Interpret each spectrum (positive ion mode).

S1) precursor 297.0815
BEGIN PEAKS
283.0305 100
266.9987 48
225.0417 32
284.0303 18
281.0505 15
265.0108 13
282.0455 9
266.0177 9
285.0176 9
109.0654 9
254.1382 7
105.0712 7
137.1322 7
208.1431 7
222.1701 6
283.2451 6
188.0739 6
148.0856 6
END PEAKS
Fragments with one fitting formula: 109.0654 C7H9O+. Observed at 8.6 min.

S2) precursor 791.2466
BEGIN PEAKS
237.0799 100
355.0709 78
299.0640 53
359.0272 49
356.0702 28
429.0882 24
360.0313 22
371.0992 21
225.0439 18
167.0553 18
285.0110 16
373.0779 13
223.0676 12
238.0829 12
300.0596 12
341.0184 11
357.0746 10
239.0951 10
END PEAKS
Reads as siloxane background ion. Observed at 12.1 min.

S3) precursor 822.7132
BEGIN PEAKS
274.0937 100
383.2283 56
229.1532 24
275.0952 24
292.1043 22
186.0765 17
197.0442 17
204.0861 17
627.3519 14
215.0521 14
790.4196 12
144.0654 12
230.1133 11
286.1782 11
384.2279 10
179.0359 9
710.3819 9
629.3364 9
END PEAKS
Fragments with one fitting formula: 144.0654 C6H10NO3+. Observed at 6.3 min.

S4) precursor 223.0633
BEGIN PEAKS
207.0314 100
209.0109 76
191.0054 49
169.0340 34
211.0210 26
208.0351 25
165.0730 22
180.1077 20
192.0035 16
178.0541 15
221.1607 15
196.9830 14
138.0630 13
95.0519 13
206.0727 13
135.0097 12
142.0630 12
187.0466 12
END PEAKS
Reads as metal adduct ion. Observed at 10.1 min.

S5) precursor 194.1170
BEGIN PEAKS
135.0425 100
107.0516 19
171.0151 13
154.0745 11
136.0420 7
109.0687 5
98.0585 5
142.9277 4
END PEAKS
Best ion formula, uncertain: C11H16NO2+. The call may need more than this one scan. Much of the strong signal is not assigned to this ion. Observed at 1.6 min.

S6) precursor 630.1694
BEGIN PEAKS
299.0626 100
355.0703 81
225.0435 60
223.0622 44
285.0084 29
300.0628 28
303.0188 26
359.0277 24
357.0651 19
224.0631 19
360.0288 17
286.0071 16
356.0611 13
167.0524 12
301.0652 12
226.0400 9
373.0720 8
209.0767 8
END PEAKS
Reads as siloxane background ion. Observed at 9.3 min.

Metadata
Acquired on: maXis
Method: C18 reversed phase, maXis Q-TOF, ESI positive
Run type: blank
Data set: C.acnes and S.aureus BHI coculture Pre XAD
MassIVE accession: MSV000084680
